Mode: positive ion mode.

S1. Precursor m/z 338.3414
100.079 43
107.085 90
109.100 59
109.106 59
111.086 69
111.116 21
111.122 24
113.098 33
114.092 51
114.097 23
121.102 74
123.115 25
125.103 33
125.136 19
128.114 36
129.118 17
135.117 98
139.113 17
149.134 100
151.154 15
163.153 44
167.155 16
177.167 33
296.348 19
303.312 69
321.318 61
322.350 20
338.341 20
The ion is C22H44NO+. Retention time: 205 s. Collision energy 20.

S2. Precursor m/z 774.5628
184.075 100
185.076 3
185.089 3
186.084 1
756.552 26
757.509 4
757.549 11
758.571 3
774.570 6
Likely formula C42H80NO9P ([M+H]+, ion C42H81NO9P+). Class: Glycerophospholipids. Estimated probability 0.79. Retention time: 200 s. Collision energy 20.

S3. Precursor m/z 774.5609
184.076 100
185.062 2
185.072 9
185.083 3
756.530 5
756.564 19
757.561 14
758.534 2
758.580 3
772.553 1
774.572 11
Likely formula C42H80NO9P ([M+H]+, ion C42H81NO9P+). Estimated probability 0.95. Retention time: 200 s. Collision energy 20.

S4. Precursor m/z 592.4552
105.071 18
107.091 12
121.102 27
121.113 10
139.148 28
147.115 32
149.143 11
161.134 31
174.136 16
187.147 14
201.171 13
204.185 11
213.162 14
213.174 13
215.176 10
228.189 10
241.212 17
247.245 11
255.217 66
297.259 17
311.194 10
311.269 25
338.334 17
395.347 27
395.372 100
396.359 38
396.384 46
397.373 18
Best ion formula, uncertain: C35H62NO6+. Retention time: 205 s. Collision energy 20.

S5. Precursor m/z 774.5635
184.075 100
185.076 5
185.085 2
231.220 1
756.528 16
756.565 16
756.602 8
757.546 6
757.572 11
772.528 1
Likely formula C42H80NO9P ([M+H]+, ion C42H81NO9P+). Class: Glycerophospholipids. A better scan would help confirm this. Estimated probability 0.90. Retention time: 199 s. Collision energy 20.

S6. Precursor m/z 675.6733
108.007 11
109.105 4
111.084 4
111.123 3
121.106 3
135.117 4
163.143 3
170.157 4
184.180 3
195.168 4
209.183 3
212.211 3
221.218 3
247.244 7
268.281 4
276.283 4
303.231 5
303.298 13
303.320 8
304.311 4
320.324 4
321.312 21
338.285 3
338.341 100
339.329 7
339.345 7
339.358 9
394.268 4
A weak lead: FA 22:1 amide, C22H43NO, [2M+H]+. This ion alone may not settle the call. Estimated probability 0.53. Retention time: 208 s. Collision energy 20.

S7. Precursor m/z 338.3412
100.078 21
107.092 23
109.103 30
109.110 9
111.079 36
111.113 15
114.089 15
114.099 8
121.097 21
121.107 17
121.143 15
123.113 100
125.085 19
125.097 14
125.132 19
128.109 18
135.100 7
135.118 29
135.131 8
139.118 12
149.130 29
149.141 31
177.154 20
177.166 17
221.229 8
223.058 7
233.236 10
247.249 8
Best ion formula, uncertain: C22H44NO+. Some main peaks are unassigned, so the spectrum may be mixed. Retention time: 208 s. Collision energy 20.

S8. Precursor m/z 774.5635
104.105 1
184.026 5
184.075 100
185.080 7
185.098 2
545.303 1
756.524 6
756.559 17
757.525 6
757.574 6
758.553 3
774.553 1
Likely formula C42H80NO9P ([M+H]+, ion C42H81NO9P+). Class: Glycerophospholipids. Estimated probability 0.93. Retention time: 199 s. Collision energy 20.

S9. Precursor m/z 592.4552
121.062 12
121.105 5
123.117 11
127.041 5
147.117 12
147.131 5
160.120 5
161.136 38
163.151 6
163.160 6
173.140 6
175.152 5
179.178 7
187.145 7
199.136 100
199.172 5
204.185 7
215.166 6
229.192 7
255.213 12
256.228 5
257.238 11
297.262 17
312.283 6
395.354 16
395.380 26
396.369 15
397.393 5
Best ion formula, uncertain: C35H62NO6+. Estimated probability 0.56. Retention time: 206 s. Collision energy 20.

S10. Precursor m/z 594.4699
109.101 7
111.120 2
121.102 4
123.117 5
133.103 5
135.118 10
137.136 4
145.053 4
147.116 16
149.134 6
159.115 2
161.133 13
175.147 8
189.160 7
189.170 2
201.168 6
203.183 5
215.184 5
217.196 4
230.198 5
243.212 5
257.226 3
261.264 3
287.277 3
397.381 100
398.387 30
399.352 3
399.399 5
[M+NH4]+ of C35H60O6; a weak lead is Daucosterol, CCC(CCC(C)C1CCC2C3CC=C4CC(OC5OC(CO)C(O)C(O)C5O)CCC4(C)C3CCC12C)C(C)C or something close to it. Class: Steroids and steroid derivatives. Estimated probability 0.55. Retention time: 209 s. Collision energy 20.
Chance of each structure for C35H60O6 [M+NH4]+: Daucosterol, CCC(CCC(C)C1CCC2C3CC=C4CC(OC5OC(CO)C(O)C(O)C5O)CCC4(C)C3CCC12C)C(C)C (55%); none of these (45%)

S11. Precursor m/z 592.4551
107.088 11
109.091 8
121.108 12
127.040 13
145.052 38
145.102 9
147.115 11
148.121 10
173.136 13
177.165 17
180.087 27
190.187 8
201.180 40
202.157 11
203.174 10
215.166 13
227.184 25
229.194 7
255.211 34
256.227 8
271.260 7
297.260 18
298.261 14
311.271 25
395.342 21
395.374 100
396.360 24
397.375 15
Best ion formula, uncertain: C35H62NO6+. Estimated probability 0.56. Retention time: 204 s. Collision energy 20.

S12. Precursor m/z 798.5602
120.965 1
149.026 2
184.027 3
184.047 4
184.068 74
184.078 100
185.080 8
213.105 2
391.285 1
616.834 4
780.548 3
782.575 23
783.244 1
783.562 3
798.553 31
Best ion formula, uncertain: C44H81NO9P+. Some main peaks are unassigned, so the spectrum may be mixed. Retention time: 206 s. Collision energy 20.

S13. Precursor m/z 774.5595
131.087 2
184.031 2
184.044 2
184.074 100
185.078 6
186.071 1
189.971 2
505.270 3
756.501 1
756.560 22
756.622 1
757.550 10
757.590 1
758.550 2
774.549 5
Likely formula C42H80NO9P ([M+H]+, ion C42H81NO9P+). Class: Glycerophospholipids. Estimated probability 0.78. Retention time: 203 s. Collision energy 20.

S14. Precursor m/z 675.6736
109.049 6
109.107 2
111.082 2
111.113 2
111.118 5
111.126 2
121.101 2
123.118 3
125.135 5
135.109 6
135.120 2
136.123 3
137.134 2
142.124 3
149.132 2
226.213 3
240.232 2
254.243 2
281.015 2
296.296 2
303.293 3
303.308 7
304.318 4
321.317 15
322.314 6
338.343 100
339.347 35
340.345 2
A weak lead: FA 22:1 amide, C22H43NO, [2M+H]+. This ion alone may not settle the call. Estimated probability 0.66. Retention time: 206 s. Collision energy 20.

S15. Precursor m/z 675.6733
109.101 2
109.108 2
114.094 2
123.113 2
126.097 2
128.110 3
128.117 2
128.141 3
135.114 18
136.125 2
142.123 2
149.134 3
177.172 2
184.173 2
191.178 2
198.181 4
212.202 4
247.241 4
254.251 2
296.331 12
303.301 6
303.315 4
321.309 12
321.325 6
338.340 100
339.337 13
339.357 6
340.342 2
A weak lead: FA 22:1 amide, C22H43NO, [2M+H]+. This ion alone may not settle the call. Estimated probability 0.72. Retention time: 207 s. Collision energy 20.

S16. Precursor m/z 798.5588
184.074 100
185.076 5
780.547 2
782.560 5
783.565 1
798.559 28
Likely formula C44H80NO9P ([M+H]+, ion C44H81NO9P+). Class: Glycerophospholipids. Estimated probability 0.82. Retention time: 204 s. Collision energy 20.

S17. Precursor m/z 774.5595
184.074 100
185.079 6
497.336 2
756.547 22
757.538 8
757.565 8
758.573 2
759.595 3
Likely formula C42H80NO9P ([M+H]+, ion C42H81NO9P+). Class: Glycerophospholipids. Estimated probability 0.78. Retention time: 202 s. Collision energy 20.

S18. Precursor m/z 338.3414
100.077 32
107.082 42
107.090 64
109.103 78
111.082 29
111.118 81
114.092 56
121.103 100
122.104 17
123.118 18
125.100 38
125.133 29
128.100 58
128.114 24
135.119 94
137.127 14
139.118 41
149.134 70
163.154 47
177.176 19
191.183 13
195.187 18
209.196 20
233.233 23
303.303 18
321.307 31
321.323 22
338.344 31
Best ion formula, uncertain: C22H44NO+. A better scan would help confirm this. Some main peaks are unassigned, so the spectrum may be mixed. Retention time: 206 s. Collision energy 20.

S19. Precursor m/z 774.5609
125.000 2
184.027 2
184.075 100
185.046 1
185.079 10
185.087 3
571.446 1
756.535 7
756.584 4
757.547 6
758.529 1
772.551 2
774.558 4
Likely formula C42H80NO9P ([M+H]+, ion C42H81NO9P+). Class: Glycerophospholipids. Estimated probability 0.93. Retention time: 201 s. Collision energy 20.

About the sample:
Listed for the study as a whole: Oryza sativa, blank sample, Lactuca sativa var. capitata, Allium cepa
Acquired on: Waters Xevo G2 Q-Tof
Sample: tissue: seed; cultivar: Misuzu; bio material: MAFF:JP28856; organism: Glycine max; biomaterial provider: NARO Genebank
Title: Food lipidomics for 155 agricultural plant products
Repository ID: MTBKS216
